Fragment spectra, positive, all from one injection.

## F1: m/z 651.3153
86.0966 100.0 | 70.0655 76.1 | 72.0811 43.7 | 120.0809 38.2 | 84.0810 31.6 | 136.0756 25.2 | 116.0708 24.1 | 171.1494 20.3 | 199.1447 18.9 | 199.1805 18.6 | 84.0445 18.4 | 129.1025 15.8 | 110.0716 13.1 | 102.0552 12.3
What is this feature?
Small ions: 116.0708 C5H10NO2+, 102.0552 C4H8NO2+, 86.0966 C5H12N+, 84.0810 C5H10N+, 84.0445 C4H6NO+, 72.0811 C4H10N+, 70.0655 C4H8N+. Formula: undetermined. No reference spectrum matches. It comes off at 2.1 min.

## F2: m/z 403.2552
86.0966 100.0 = C5H12N+ | 70.0655 40.6 = C4H8N+ | 146.1177 16.6 = C7H16NO2+ | 72.0811 11.6 = C4H10N+ | 187.1444 11.0 = C9H19N2O2+ | 84.0446 10.8 = C4H6NO+ | 215.1396 10.5 = C10H19N2O3+ | 171.1129 10.1 = C8H15N2O2+ | 302.1494 8.8 | 116.0708 8.8 = C5H10NO2+ | 74.0604 7.7 = C3H8NO+ | 84.0810 7.0 = C5H10N+ | 132.1019 7.0 = C6H14NO2+ | 189.1235 6.8 = C8H17N2O3+
Best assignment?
Ion C18H35N4O6+, likely [M+H]+ of C18H34N4O6; structure open. It comes off at 2.2 min.

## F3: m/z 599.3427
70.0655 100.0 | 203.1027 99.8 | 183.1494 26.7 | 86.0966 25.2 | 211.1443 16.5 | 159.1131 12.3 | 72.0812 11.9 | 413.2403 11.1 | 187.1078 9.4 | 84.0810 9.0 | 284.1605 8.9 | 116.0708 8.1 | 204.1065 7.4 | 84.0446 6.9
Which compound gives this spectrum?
Small ions: 116.0708 C5H10NO2+, 86.0966 C5H12N+, 84.0810 C5H10N+, 84.0446 C4H6NO+, 72.0812 C4H10N+, 70.0655 C4H8N+. Formula: undetermined. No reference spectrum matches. It comes off at 2.2 min.

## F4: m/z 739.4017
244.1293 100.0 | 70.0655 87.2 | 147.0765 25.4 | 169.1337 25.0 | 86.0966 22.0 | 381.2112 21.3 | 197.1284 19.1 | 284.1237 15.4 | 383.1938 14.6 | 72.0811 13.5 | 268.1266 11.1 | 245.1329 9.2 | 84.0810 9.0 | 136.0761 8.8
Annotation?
Small ions: 147.0765 C5H11N2O3+, 86.0966 C5H12N+, 84.0810 C5H10N+, 72.0811 C4H10N+, 70.0655 C4H8N+. Formula: undetermined. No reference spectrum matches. It comes off at 2.2 min.

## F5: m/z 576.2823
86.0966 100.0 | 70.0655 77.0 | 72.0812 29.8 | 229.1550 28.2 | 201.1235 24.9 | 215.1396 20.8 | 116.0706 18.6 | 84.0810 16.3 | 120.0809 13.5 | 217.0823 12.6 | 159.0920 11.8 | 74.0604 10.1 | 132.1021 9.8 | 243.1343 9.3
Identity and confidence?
Small ions: 159.0920 C10H11N2+, 116.0706 C5H10NO2+, 86.0966 C5H12N+, 84.0810 C5H10N+, 74.0604 C3H8NO+, 72.0812 C4H10N+, 70.0655 C4H8N+. Formula: undetermined. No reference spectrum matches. It comes off at 2.4 min.

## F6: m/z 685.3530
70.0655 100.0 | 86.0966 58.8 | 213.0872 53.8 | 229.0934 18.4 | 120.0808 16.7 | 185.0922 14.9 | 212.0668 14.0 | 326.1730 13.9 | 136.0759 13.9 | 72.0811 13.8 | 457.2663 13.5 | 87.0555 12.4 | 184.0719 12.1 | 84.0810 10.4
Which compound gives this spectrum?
Small ions: 87.0555 C3H7N2O+, 86.0966 C5H12N+, 84.0810 C5H10N+, 72.0811 C4H10N+, 70.0655 C4H8N+. Formula: undetermined. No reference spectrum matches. It comes off at 2.4 min.

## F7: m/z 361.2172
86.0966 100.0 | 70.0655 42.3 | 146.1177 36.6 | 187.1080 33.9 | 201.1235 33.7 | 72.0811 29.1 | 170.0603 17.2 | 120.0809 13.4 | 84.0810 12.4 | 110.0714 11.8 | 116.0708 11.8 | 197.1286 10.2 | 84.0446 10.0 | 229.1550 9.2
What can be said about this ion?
Small ions: 116.0708 C5H10NO2+, 86.0966 C5H12N+, 84.0810 C5H10N+, 84.0446 C4H6NO+, 72.0811 C4H10N+, 70.0655 C4H8N+. Formula: undetermined. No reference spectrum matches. It comes off at 2.4 min.

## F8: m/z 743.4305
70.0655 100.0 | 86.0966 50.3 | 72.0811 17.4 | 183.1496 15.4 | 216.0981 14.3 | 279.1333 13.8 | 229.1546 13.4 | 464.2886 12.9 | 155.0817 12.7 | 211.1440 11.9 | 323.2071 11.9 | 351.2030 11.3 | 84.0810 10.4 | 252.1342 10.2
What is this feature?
Small ions: 86.0966 C5H12N+, 84.0810 C5H10N+, 72.0811 C4H10N+, 70.0655 C4H8N+. Formula: undetermined. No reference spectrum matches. It comes off at 2.5 min.

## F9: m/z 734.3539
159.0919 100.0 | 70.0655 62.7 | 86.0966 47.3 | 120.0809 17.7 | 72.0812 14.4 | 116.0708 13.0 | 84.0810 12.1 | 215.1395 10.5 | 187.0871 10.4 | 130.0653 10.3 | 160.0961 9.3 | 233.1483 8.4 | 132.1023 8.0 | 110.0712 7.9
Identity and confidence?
Small ions: 159.0919 C10H11N2+, 130.0653 C9H8N+, 116.0708 C5H10NO2+, 86.0966 C5H12N+, 84.0810 C5H10N+, 72.0812 C4H10N+, 70.0655 C4H8N+. Formula: undetermined. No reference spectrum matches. It comes off at 2.5 min.

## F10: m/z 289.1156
289.1161 100.0 = C13H18N2NaO4+ precursor | 86.0967 74.9 = C5H12N+ | 132.1021 71.2 = C6H14NO2+ | 60.0449 58.6 = C2H6NO+ | 130.0865 23.1 = C6H12NO2+ | 158.0816 22.8 = C7H12NO3+ | 201.1002 17.4 = C10H14N2NaO+ (C3H4O3 lost) | 70.0656 11.6 = C4H8N+ | 84.0810 9.8 = C5H10N+ | 116.0707 6.9 = C5H10NO2+ | 271.1664 6.9 | 72.0812 6.7 = C4H10N+ | 71.0492 5.5 = C4H7O+ | 271.0878 5.0
Which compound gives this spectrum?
Ion C13H18N2NaO4+, likely [M+Na]+ of C13H18N2O4; structure open. This scan alone may not settle the call. It comes off at 2.6 min.

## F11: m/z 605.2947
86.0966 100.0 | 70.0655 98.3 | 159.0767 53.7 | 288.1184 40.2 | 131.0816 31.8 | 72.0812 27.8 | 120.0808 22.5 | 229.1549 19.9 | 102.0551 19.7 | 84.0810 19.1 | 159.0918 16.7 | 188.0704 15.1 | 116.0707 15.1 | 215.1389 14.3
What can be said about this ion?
Small ions: 159.0918 C10H11N2+, 131.0816 C5H11N2O2+, 116.0707 C5H10NO2+, 102.0551 C4H8NO2+, 86.0966 C5H12N+, 84.0810 C5H10N+, 72.0812 C4H10N+, 70.0655 C4H8N+. Formula: undetermined. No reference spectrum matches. It comes off at 2.6 min.

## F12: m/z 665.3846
70.0655 100.0 = C4H8N+ | 86.0966 81.2 = C5H12N+ | 120.0809 34.8 | 72.0811 34.7 = C4H10N+ | 665.3870 33.8 = C30H54N6NaO9+ precursor | 84.0809 23.1 = C5H10N+ | 116.0708 22.7 = C5H10NO2+ | 136.0759 17.9 = C8H10NO+ | 159.0917 17.2 = C10H11N2+ | 84.0448 12.0 = C4H6NO+ | 110.0712 11.2 = C5H8N3+ | 215.1401 9.9 | 229.1555 8.8 | 74.0603 8.7 = C3H8NO+
What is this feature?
Ion C30H54N6NaO9+, likely [M+Na]+ of C30H54N6O9; structure open. Another ion of the same compound would help confirm this. It comes off at 2.6 min.

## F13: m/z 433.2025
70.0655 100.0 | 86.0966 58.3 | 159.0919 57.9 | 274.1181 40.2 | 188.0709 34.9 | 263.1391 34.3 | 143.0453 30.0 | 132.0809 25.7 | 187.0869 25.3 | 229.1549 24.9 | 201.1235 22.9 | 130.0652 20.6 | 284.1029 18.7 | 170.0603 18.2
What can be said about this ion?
Small ions: 159.0919 C10H11N2+, 132.0809 C9H10N+, 130.0652 C9H8N+, 86.0966 C5H12N+, 70.0655 C4H8N+. Formula: undetermined. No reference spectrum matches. It comes off at 2.7 min.

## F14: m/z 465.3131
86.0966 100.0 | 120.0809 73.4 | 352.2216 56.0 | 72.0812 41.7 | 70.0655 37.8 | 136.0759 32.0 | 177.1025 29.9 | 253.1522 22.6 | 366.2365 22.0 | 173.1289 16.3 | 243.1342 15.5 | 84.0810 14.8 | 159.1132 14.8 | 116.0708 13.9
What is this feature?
Small ions: 116.0708 C5H10NO2+, 86.0966 C5H12N+, 84.0810 C5H10N+, 72.0812 C4H10N+, 70.0655 C4H8N+. Formula: undetermined. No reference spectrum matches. It comes off at 2.7 min.

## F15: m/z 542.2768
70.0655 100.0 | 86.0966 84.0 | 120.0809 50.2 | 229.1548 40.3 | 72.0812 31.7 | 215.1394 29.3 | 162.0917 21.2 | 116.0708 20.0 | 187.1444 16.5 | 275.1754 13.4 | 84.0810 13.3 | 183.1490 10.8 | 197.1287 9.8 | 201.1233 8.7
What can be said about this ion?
Small ions: 116.0708 C5H10NO2+, 86.0966 C5H12N+, 84.0810 C5H10N+, 72.0812 C4H10N+, 70.0655 C4H8N+. Formula: undetermined. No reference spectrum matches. It comes off at 2.7 min.

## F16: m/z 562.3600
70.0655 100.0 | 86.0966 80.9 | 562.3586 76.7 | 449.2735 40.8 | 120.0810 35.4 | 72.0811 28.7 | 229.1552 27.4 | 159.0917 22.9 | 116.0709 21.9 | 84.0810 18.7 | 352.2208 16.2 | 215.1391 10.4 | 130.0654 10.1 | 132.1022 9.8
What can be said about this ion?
Small ions: 159.0917 C10H11N2+, 130.0654 C9H8N+, 116.0709 C5H10NO2+, 86.0966 C5H12N+, 84.0810 C5H10N+, 72.0811 C4H10N+, 70.0655 C4H8N+. Formula: undetermined. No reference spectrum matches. It comes off at 2.9 min.

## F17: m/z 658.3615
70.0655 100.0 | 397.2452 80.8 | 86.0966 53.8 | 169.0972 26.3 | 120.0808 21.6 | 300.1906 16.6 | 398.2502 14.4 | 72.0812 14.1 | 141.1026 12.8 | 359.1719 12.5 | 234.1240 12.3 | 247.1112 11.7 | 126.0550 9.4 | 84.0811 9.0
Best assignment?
Small ions: 86.0966 C5H12N+, 84.0811 C5H10N+, 72.0812 C4H10N+, 70.0655 C4H8N+. Formula: undetermined. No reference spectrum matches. It comes off at 3.0 min.

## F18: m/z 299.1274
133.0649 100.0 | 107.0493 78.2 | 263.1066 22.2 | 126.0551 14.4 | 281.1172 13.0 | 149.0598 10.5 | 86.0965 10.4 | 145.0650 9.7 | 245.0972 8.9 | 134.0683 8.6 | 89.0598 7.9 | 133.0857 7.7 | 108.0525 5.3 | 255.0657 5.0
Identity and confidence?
Mass differences fit H2O to 281.1172, 2 H2O to 263.1066. Small ions: 89.0598 C4H9O2+, 86.0965 C5H12N+. Formula: undetermined. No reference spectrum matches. It comes off at 3.1 min.

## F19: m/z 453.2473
142.0265 100.0 = C7H5NNaO+ | 453.2466 68.3 = C23H34N4NaO4+ precursor | 70.0655 67.8 = C4H8N+ | 86.0966 65.3 = C5H12N+ | 277.2154 60.4 | 84.0809 53.6 = C5H10N+ | 72.0811 49.8 = C4H10N+ | 181.0735 35.7 = C10H10N2Na+ | 340.1645 31.2 | 140.0682 29.8 = C5H11NNaO2+ | 116.0708 27.1 = C5H10NO2+ | 295.2262 25.9 | 124.0157 25.2 | 124.0394 22.1 = C6H6NO2+
What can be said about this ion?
Ion C23H34N4NaO4+, likely [M+Na]+ of C23H34N4O4; structure open. Another ion of the same compound would help confirm this. It comes off at 3.1 min.

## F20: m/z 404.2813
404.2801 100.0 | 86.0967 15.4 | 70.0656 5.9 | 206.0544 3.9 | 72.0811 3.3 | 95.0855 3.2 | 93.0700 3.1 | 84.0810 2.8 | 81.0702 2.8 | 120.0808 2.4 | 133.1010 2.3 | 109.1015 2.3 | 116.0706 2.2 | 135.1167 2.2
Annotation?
Small ions: 135.1167 C10H15+, 133.1010 C10H13+, 116.0706 C5H10NO2+, 109.1015 C8H13+, 95.0855 C7H11+, 93.0700 C7H9+, 86.0967 C5H12N+, 84.0810 C5H10N+, 81.0702 C6H9+, 72.0811 C4H10N+, 70.0656 C4H8N+. Tentative formulas, best first: C24H38NO4+ 0.45. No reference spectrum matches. It comes off at 3.2 min.

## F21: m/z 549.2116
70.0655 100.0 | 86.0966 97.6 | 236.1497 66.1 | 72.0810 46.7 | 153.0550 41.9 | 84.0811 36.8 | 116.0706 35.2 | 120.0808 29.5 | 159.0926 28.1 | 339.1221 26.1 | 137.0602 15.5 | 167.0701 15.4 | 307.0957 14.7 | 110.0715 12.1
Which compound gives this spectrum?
Small ions: 116.0706 C5H10NO2+, 86.0966 C5H12N+, 84.0811 C5H10N+, 72.0810 C4H10N+, 70.0655 C4H8N+. Formula: undetermined. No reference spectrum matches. It comes off at 3.3 min.

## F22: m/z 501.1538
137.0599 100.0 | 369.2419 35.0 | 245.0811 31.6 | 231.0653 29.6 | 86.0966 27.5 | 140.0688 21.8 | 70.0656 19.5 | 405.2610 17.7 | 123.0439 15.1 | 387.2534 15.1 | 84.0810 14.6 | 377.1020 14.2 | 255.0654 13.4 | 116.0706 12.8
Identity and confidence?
Small ions: 116.0706 C5H10NO2+, 86.0966 C5H12N+, 84.0810 C5H10N+, 70.0656 C4H8N+. Formula: undetermined. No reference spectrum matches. It comes off at 3.4 min.

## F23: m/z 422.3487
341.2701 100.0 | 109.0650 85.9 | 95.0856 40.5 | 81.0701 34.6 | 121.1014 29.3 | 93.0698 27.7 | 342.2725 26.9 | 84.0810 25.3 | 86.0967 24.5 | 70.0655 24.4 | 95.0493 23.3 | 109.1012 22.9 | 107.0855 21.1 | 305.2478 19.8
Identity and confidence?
Small ions: 121.1014 C9H13+, 109.1012 C8H13+, 107.0855 C8H11+, 95.0856 C7H11+, 93.0698 C7H9+, 86.0967 C5H12N+, 84.0810 C5H10N+, 81.0701 C6H9+, 70.0655 C4H8N+. Tentative formulas, best first: C22H48NO6+ 0.38. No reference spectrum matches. It comes off at 3.5 min.

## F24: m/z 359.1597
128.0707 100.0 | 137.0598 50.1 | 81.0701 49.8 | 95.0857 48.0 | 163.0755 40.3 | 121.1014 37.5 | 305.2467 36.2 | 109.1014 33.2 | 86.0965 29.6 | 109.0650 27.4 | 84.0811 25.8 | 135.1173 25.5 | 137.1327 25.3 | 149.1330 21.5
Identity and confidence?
Small ions: 149.1330 C11H17+, 137.1327 C10H17+, 135.1173 C10H15+, 121.1014 C9H13+, 109.1014 C8H13+, 95.0857 C7H11+, 86.0965 C5H12N+, 84.0811 C5H10N+, 81.0701 C6H9+. Tentative formulas, best first: C19H23N2O5+ 0.22. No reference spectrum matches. It comes off at 3.6 min.

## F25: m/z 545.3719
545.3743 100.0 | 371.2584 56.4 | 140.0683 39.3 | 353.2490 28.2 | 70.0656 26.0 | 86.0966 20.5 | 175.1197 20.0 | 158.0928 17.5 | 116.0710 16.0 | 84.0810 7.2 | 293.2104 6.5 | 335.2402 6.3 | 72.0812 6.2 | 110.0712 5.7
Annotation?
Small ions: 116.0710 C5H10NO2+, 86.0966 C5H12N+, 84.0810 C5H10N+, 72.0812 C4H10N+, 70.0656 C4H8N+. Formula: undetermined. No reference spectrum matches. It comes off at 3.6 min.

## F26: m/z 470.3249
470.3279 100.0 = C29H44NO4+ precursor | 95.0857 18.1 = C7H11+ | 159.1174 16.7 = C12H15+ | 98.9844 15.8 | 84.0811 13.9 = C5H10N+ | 121.1013 13.6 = C9H13+ | 269.1873 13.5 | 109.1014 13.3 = C8H13+ | 119.0857 13.2 = C9H11+ | 187.1485 13.0 = C14H19+ | 173.1327 12.4 = C13H17+ | 81.0702 11.2 = C6H9+ | 145.1018 11.0 = C11H13+ | 107.0862 11.0 = C8H11+
Identity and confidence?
Composition C29H44NO4+; not identified further. This scan alone may not settle the call. It comes off at 3.8 min.

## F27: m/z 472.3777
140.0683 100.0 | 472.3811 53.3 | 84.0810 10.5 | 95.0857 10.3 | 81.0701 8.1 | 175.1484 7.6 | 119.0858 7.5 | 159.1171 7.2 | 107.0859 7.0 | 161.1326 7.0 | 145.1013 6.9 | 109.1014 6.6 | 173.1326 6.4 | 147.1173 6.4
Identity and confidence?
Small ions: 173.1326 C13H17+, 161.1326 C12H17+, 159.1171 C12H15+, 147.1173 C11H15+, 145.1013 C11H13+, 119.0858 C9H11+, 109.1014 C8H13+, 107.0859 C8H11+, 95.0857 C7H11+, 84.0810 C5H10N+, 81.0701 C6H9+. Formula: undetermined. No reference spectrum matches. It comes off at 3.8 min.

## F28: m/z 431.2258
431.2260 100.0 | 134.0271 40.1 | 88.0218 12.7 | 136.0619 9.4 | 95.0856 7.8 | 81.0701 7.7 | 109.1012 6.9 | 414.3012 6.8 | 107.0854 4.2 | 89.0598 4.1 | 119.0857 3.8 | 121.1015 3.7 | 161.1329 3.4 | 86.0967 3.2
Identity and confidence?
Small ions: 161.1329 C12H17+, 121.1015 C9H13+, 119.0857 C9H11+, 109.1012 C8H13+, 107.0854 C8H11+, 95.0856 C7H11+, 89.0598 C4H9O2+, 86.0967 C5H12N+, 81.0701 C6H9+. Formula: undetermined. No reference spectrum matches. It comes off at 4.1 min.

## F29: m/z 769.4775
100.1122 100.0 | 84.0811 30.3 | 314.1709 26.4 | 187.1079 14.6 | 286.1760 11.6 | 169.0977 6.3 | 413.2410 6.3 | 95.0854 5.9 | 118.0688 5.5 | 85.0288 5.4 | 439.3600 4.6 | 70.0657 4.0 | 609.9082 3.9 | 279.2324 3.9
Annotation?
Small ions: 100.1122 C6H14N+, 95.0854 C7H11+, 85.0288 C4H5O2+, 84.0811 C5H10N+. Formula: undetermined. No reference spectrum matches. It comes off at 4.2 min.

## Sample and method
Organism or sample type: Mus musculus
Acquired on: Q Exactive
Sample: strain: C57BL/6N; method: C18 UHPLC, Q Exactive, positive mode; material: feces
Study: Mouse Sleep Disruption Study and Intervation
Keywords: Sleep Disruption
